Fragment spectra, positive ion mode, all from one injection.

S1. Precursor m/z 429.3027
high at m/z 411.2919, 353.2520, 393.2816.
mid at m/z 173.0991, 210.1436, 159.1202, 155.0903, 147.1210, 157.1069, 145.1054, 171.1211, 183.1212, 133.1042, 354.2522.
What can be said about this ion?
Ion formula probably C27H41O4+. This scan alone may not settle the call. Some main peaks are unassigned, so the spectrum may be mixed. It comes off at 6.5 min.

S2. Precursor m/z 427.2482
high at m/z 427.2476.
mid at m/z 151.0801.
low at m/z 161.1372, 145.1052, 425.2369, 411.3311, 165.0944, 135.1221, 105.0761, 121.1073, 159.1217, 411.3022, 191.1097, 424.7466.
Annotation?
Ion formula probably C24H36NaO5+. This scan alone may not settle the call. It comes off at 6.6 min.

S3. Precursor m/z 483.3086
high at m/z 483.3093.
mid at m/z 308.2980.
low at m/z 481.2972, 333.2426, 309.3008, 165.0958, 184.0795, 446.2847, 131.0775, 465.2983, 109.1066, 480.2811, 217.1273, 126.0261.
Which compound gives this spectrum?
The ion is C28H44NaO5+. Another ion of the same compound would help confirm this. It comes off at 6.6 min.

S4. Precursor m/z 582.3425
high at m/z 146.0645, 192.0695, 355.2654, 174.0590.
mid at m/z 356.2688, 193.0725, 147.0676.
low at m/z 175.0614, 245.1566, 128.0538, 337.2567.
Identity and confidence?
The ion is C34H48NO7+. This scan alone may not settle the call. It comes off at 6.3 min.

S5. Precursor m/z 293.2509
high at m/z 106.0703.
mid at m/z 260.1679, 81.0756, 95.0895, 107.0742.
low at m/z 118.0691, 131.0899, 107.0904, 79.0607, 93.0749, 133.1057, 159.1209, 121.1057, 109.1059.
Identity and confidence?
Ion formula probably C19H33O2+. This scan alone may not settle the call. Some main peaks are unassigned, so the spectrum may be mixed. It comes off at 6.1 min.

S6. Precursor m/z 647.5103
high at m/z 279.2349 [C18H31O2+].
mid at m/z 297.2450 [C18H33O3+], 280.2386, 261.2242 [C18H29O+].
low at m/z 109.1063, 298.2493, 243.2137 [C18H27+], 262.2301, 357.2827, 315.2531 [C18H35O4+], 95.0909, 137.1392, 281.2439, 179.1447 [C12H19O+].
What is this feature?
Ion formula probably C36H71O9+. It comes off at 6.3 min.

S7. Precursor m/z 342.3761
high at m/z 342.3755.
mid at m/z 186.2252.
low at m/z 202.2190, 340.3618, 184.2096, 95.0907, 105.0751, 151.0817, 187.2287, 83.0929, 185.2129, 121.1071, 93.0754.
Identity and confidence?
Likely formula C22H48NO ([M]+, ion C22H48NO+). It comes off at 6.1 min.

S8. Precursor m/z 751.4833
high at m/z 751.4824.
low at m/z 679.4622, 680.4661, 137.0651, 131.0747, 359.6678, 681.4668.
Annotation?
Ion formula probably C36H72NaO14+. Another ion of the same compound would help confirm this. It comes off at 6.3 min.

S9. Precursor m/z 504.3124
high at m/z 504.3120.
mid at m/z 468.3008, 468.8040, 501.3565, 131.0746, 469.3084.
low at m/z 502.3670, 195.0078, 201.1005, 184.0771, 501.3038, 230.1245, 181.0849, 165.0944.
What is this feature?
Ion formula probably C25H47NO7P+. Possibly formed in the source. It comes off at 6.6 min.

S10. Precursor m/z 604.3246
high at m/z 214.0511 [C12H8NO3+], 604.3245 [C34H47NNaO7+ precursor], 413.2673.
mid at m/z 215.0550, 414.2717.
low at m/z 355.2658, 192.0689, 146.0640, 357.2794, 431.2771, 174.0578.
Which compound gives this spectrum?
Ion formula probably C34H47NNaO7+. It comes off at 6.3 min.
Structure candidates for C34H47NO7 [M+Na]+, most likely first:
  CC(CCC(=O)O)C1CCC2C3C(O)CC4CC(OC(=O)CC5C(=O)Nc6ccccc65)CCC4(C)C3CC(O)C12C (in silico) (23%)
  something else (77%)

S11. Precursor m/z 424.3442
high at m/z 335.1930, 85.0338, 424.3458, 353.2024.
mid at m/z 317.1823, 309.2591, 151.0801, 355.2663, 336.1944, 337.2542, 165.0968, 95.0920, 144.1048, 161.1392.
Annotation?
Ion formula probably C25H46NO4+. Some main peaks are unassigned, so the spectrum may be mixed. It comes off at 6.7 min.

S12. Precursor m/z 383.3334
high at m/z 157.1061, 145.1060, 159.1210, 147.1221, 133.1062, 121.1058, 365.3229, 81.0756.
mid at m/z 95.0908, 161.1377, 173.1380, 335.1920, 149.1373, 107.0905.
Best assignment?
The ion is C27H43O+. Some main peaks are unassigned, so the spectrum may be mixed. It comes off at 6.7 min.

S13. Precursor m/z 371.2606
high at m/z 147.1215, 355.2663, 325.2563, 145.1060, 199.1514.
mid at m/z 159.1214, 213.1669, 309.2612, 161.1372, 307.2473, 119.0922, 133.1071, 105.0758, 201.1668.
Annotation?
Ion formula probably C24H35O3+. This scan alone may not settle the call. Some main peaks are unassigned, so the spectrum may be mixed. It comes off at 5.9 min.

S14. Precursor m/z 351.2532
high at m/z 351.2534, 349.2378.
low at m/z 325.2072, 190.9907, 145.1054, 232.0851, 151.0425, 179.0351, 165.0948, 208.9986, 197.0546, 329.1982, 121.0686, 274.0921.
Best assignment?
The ion is C19H36NaO4+. Another ion of the same compound would help confirm this. It comes off at 6.6 min.

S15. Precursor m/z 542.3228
high at m/z 483.2484 [C23H41NaO7P+ (C3H9N lost)].
mid at m/z 484.2523, 104.1128, 146.9873, 542.3243 [C26H50NNaO7P+ precursor], 184.0775 [C12H10NO+], 395.4884.
low at m/z 498.4941, 337.2754, 86.1036, 451.4925, 166.0926, 489.4880, 109.1064.
Which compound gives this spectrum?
Ion formula probably C26H50NNaO7P+. Class: Glycerophospholipids. It comes off at 6.5 min.

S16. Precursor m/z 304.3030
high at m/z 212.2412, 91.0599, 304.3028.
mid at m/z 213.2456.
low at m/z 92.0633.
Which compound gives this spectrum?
Ion formula probably C21H38N+. This scan alone may not settle the call. Some main peaks are unassigned, so the spectrum may be mixed. It comes off at 6.5 min.

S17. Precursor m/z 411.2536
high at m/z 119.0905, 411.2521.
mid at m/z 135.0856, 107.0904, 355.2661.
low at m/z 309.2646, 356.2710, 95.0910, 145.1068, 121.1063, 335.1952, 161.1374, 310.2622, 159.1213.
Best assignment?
Ion formula probably C24H36NaO4+. This scan alone may not settle the call. Some main peaks are unassigned, so the spectrum may be mixed. It comes off at 6.0 min.

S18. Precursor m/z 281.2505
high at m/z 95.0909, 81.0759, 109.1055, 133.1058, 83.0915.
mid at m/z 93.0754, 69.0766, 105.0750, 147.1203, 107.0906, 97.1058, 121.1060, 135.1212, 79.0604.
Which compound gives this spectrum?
The ion is C18H33O2+. Some main peaks are unassigned, so the spectrum may be mixed. It comes off at 6.8 min.

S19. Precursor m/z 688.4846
high at m/z 131.0751, 621.4198 [C32H61O11+ (CH9NO2 lost)].
mid at m/z 103.0806.
low at m/z 189.1170, 117.0963, 132.0794, 622.4222, 175.1374, 247.1564 [C12H23O5+], 688.4921 [C33H70NO13+ precursor].
Identity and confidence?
Ion formula probably C33H70NO13+. This scan alone may not settle the call. It comes off at 6.1 min.

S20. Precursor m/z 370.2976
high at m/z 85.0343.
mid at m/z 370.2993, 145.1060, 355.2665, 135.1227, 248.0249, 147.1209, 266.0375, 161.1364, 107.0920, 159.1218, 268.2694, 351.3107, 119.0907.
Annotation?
Ion formula probably C21H40NO4+. Some main peaks are unassigned, so the spectrum may be mixed. It comes off at 6.0 min.

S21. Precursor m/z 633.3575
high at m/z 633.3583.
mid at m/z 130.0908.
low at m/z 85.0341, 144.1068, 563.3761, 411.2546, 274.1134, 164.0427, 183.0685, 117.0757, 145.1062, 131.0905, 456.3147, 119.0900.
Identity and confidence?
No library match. No formula scored well. It comes off at 6.1 min.

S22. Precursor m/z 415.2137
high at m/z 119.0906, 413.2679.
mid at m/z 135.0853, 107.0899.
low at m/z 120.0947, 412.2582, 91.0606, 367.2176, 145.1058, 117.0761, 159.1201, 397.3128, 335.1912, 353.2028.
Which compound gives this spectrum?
Ion formula probably C24H31O6+. It comes off at 6.0 min.

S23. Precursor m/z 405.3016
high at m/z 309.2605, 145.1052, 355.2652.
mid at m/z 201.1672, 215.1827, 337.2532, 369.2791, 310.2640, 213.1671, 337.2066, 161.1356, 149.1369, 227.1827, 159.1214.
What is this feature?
The ion is C25H41O4+. This scan alone may not settle the call. Some main peaks are unassigned, so the spectrum may be mixed. It comes off at 6.8 min.

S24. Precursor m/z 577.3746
high at m/z 383.3327 [C27H43O+], 141.0237.
mid at m/z 384.3363, 401.3440 [C27H45O2+], 257.1929 [C18H25O+], 109.0710, 271.2088 [C19H27O+], 97.0700, 365.3231 [C27H41+].
low at m/z 253.1989, 159.0339, 203.1469, 149.0997, 258.1978.
Best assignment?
Likely formula C33H52O8 ([M+H]+, ion C33H53O8+). Class: Steroids and steroid derivatives. It comes off at 6.5 min.

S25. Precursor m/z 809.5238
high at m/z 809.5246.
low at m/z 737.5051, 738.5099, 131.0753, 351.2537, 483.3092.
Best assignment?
Likely formula C39H78O15 ([M+Na]+, ion C39H78NaO15+). Another ion of the same compound would help confirm this. It comes off at 6.6 min.

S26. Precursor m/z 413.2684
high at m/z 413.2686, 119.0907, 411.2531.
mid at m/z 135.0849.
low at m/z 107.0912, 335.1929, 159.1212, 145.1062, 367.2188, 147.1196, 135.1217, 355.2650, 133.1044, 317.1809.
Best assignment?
Likely formula C24H38O4 ([M+Na]+, ion C24H38NaO4+). It comes off at 6.0 min.

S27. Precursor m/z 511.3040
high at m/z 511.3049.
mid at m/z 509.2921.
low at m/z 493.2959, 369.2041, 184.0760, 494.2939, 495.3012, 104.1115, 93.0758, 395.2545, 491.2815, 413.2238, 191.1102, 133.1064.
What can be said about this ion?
Likely formula C29H44O6 ([M+Na]+, ion C29H44NaO6+). It comes off at 6.5 min.

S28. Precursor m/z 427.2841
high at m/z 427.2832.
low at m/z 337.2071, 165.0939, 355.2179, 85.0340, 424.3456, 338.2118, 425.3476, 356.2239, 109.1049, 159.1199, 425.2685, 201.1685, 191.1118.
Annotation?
The ion is C25H40NaO4+. Another ion of the same compound would help confirm this. It comes off at 6.8 min.

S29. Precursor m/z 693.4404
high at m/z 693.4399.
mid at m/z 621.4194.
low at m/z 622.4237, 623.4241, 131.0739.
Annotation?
Likely formula C33H66O13 ([M+Na]+, ion C33H66NaO13+). Another ion of the same compound would help confirm this. It comes off at 6.1 min.

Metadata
Source: Mus musculus
Acquired on: impact
Sample: treatment: uninfected control; health: healthy; infection phase: pre; latitude and longitude as deposited: 32.84 N, 117.26 W; extract: 50% methanol; method: LC-MS C18 positive ESI, maXis Impact; material: feces; time: day 0 post-infection
Keywords: Chagas, fecal, Trypanosoma cruzi
